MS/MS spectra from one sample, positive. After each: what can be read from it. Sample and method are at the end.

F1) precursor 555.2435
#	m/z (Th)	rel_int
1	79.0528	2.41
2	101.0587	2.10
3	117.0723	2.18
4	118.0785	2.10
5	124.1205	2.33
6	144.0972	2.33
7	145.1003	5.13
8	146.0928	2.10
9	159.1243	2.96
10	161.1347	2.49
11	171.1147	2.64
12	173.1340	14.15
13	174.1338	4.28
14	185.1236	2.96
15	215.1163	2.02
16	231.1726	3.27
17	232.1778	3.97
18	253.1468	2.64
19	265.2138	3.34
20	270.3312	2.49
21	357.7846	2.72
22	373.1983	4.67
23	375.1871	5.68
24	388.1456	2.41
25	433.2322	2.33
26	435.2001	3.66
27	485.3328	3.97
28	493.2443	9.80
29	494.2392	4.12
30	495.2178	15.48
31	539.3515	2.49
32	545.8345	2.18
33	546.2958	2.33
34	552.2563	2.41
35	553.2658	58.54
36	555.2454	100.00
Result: By mass alone: 174.1338 C6H16N5O+, 145.1003 C11H13+. RT 306 s.

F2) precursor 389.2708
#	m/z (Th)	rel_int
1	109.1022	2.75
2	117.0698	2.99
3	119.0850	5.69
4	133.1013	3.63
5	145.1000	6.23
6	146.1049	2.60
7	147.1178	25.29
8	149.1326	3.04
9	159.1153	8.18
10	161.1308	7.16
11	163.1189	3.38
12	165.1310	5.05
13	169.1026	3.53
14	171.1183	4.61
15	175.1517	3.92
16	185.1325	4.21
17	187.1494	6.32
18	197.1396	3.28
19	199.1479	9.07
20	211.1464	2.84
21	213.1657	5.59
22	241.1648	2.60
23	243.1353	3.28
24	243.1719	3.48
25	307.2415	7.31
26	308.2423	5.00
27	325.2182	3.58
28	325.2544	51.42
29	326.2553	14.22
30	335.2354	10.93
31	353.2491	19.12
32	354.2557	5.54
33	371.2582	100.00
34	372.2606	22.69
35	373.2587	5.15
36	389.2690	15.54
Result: Ion formula C24H37O4+; adduct and structure open. This scan alone may not settle the call. RT 306 s.

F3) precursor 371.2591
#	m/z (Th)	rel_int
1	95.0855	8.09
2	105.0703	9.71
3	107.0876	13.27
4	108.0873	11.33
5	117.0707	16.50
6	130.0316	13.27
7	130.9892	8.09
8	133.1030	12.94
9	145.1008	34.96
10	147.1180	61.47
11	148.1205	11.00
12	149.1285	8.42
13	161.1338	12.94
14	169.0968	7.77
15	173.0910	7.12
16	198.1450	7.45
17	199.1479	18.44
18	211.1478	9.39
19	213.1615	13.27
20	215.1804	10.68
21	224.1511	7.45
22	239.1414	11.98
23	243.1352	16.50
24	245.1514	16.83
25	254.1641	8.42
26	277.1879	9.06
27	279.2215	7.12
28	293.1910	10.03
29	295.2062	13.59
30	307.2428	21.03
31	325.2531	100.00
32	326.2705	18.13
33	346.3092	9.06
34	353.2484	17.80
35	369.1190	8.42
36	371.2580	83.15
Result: Ion formula C24H35O3+; adduct and structure open. This scan alone may not settle the call. RT 306 s.
Fragment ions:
- m/z 371.2580 precursor
- m/z 353.2484 C24H33O2+ (H2O lost)
- m/z 325.2531 C23H33O+ (CH2O2 lost)
- m/z 307.2428 C23H31+ (CH2O2 + H2O lost)
- m/z 295.2062 C21H27O+ (C3H8O2 lost)
- m/z 293.1910 C21H25O+ (C3H10O2 lost)
- m/z 239.1414 C17H19O+
- m/z 215.1804 C16H23+
- m/z 211.1478 C16H19+
- m/z 199.1479 C15H19+
- m/z 145.1008 C11H13+
- m/z 105.0703 C8H9+
- m/z 95.0855 C7H11+

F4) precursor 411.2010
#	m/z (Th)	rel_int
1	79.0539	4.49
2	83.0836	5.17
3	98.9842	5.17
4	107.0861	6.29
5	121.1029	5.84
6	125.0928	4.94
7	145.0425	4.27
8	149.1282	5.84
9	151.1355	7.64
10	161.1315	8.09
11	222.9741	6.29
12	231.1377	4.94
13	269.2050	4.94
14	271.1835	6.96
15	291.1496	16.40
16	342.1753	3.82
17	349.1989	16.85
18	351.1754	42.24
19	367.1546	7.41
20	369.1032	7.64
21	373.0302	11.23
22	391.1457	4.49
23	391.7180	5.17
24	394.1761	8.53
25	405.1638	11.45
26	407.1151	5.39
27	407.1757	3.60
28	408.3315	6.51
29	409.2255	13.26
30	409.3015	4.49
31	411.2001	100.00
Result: Ion formula probably C19H32NaO8+. This scan alone may not settle the call. RT 307 s.

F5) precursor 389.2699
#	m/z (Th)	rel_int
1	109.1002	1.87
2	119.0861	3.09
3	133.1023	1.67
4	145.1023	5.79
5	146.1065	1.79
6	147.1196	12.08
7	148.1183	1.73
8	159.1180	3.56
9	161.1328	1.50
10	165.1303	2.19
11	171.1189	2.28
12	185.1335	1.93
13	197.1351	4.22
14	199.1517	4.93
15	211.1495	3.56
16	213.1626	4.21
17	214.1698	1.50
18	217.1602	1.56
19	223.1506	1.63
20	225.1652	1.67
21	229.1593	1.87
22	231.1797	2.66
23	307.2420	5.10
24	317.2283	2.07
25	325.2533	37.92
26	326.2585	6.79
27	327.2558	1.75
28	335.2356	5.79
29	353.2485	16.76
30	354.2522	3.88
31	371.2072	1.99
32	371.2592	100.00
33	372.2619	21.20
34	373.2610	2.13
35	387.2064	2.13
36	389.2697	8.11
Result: Tentatively 3,12-Diketocholanic acid, CC(CCC(=O)O)C1CCC2C3CCC4CC(=O)CCC4(C)C3CC(=O)C12C or a related isomer (C24H36O4, [M+H]+). Likely class: Steroids and steroid derivatives. RT 308 s.
Fragment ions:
- m/z 389.2697 precursor
- m/z 371.2592 C24H35O3+ (H2O lost)
- m/z 353.2485 C24H33O2+ (2 H2O lost)
- m/z 335.2356 C24H31O+ (3 H2O lost)
- m/z 325.2533 C23H33O+ (CH2O2 + H2O lost)
- m/z 307.2420 C23H31+ (CH6O4 lost)
- m/z 213.1626 C16H21+
Chance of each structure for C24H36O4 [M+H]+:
- 3,12-Diketocholanic acid, CC(CCC(=O)O)C1CCC2C3CCC4CC(=O)CCC4(C)C3CC(=O)C12C (32%)
- 7,12-Dioxo-5beta-cholan-24-oic acid, CC(CCC(=O)O)C1CCC2C3C(=O)CC4CCCCC4(C)C3CC(=O)C12C (5%)
- not listed (63%)

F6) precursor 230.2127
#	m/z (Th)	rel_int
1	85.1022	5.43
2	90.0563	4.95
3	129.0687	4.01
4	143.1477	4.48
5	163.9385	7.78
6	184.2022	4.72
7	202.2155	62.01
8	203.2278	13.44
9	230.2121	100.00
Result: Ion C13H28NO2+, likely [M+H]+ of C13H27NO2; structure open. This scan alone may not settle the call. RT 308 s.
Fragment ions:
- m/z 230.2121 precursor
- m/z 202.2155 C12H28NO+ (CO lost)

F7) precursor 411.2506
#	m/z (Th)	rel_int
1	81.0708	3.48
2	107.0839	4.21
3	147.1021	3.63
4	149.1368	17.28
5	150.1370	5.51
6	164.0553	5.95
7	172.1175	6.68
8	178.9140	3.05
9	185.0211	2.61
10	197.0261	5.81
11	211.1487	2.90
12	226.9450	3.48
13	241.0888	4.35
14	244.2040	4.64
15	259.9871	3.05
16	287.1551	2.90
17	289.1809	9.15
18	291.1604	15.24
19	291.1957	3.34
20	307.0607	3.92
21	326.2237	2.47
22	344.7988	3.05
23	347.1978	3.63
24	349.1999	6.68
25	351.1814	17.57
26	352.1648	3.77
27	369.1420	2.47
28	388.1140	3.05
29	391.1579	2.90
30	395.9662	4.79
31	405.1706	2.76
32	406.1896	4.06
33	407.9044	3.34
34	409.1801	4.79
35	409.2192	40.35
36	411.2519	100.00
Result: Ion formula probably C24H36NaO4+. This scan alone may not settle the call. RT 308 s.

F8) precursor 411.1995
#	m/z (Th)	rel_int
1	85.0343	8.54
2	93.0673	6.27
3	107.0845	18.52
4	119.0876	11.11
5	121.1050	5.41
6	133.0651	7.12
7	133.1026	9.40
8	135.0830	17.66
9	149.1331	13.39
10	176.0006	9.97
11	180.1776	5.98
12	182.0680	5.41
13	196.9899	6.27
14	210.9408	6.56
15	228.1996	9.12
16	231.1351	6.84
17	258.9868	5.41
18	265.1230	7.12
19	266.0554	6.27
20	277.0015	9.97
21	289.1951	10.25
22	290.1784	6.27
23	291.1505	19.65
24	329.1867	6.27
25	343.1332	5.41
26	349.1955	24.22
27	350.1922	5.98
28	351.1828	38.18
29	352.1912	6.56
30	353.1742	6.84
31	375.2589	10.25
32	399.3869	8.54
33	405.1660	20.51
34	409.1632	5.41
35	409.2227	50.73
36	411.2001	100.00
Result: Ion formula probably C19H32NaO8+. RT 309 s.

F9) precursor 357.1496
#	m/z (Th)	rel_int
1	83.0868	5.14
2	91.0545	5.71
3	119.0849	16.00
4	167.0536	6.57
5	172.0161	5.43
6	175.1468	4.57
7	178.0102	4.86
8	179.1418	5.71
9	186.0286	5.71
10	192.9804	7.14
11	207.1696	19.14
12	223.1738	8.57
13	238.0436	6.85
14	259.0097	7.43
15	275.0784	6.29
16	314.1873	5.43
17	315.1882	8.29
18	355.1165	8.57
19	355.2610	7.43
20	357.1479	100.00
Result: By mass alone: 119.0849 C9H11+, 91.0545 C7H7+. Possible markers: 91.0545 (benzyl or tropylium). RT 311 s.

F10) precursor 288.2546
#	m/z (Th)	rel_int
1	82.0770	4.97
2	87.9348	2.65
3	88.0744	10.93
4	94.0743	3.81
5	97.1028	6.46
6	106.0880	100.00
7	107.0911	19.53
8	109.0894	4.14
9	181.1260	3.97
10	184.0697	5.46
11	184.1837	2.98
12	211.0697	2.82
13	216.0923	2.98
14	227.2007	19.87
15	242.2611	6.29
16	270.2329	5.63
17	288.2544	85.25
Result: Ion formula C16H34NO3+; adduct and structure open. This scan alone may not settle the call. RT 312 s.

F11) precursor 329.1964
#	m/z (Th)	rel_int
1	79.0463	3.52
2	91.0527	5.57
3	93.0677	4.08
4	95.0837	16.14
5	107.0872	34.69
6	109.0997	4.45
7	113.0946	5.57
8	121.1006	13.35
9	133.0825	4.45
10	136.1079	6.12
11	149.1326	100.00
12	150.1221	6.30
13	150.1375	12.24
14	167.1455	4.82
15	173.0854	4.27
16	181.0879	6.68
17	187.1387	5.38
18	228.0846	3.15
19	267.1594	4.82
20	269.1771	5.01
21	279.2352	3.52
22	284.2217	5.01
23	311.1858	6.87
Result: Ion C17H29O6+, likely [M+H]+ of C17H28O6; structure open. This scan alone may not settle the call. RT 312 s.
Fragment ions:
- m/z 311.1858 C17H27O5+ (H2O lost)
- m/z 267.1594 C15H23O4+ (C2H6O2 lost)
- m/z 149.1326 C11H17+
- m/z 121.1006 C9H13+

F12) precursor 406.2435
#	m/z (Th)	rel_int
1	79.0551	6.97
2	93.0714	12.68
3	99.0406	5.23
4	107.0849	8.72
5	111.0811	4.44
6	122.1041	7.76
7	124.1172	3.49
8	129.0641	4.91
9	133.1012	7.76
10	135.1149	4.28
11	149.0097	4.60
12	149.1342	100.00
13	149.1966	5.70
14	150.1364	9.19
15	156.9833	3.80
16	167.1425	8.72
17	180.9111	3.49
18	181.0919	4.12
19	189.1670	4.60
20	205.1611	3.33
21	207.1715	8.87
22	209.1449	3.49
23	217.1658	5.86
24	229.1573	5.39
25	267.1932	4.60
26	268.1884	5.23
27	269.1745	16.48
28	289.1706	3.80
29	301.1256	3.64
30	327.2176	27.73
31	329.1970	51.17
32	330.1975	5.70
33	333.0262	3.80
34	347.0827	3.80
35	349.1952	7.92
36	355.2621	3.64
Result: Ion formula probably C19H36NO8+. This scan alone may not settle the call. Some main peaks are unassigned, so the spectrum may be mixed. RT 313 s.

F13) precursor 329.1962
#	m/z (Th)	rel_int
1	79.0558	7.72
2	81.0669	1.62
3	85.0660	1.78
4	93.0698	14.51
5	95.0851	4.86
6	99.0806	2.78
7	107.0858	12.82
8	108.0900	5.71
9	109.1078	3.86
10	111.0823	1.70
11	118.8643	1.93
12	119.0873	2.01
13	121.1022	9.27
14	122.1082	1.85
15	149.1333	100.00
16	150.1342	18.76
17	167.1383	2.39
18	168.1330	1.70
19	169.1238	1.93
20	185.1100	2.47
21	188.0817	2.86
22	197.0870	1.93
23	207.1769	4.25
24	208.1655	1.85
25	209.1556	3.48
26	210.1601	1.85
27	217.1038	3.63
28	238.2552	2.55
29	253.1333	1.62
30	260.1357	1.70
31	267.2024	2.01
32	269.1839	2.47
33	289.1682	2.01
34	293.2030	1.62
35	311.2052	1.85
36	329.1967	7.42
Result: Ion formula C17H29O6+; adduct and structure open. This scan alone may not settle the call. RT 314 s.

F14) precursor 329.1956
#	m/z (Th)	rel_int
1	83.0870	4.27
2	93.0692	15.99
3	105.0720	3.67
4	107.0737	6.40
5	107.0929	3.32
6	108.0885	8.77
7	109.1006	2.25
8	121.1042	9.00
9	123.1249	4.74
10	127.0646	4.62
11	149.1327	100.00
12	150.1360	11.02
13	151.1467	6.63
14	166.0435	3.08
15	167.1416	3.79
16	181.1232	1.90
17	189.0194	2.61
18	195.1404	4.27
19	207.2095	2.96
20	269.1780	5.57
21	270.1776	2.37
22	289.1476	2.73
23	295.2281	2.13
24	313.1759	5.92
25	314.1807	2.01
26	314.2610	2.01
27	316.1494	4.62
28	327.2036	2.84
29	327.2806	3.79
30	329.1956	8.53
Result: Ion C17H29O6+, likely [M+H]+ of C17H28O6; structure open. Likely class: Carboxylic acids and derivatives. This scan alone may not settle the call. RT 315 s.
Fragment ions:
- m/z 329.1956 precursor
- m/z 149.1327 C11H17+
- m/z 93.0692 C7H9+

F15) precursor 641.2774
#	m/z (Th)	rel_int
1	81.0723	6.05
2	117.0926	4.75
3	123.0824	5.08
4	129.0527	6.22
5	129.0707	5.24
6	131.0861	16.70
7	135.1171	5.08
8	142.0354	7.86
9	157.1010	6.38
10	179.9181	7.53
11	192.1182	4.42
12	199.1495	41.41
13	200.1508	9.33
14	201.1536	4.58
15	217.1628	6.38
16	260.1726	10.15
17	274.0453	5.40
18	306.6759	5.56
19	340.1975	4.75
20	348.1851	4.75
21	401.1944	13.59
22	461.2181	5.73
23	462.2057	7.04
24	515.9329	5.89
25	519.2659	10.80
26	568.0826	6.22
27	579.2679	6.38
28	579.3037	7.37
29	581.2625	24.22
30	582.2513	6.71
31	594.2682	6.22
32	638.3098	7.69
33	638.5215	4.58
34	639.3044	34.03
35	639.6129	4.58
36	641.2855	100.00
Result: By mass alone: 157.1010 C12H13+, 135.1171 C10H15+, 131.0861 C10H11+. RT 315 s.

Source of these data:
Organism: Homo sapiens
Acquired on: maXis
Study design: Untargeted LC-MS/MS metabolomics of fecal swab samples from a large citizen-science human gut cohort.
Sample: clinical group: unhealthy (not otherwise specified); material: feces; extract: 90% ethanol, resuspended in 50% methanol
Study: AmericanGut3K dataset
Tags: Fecal
MassIVE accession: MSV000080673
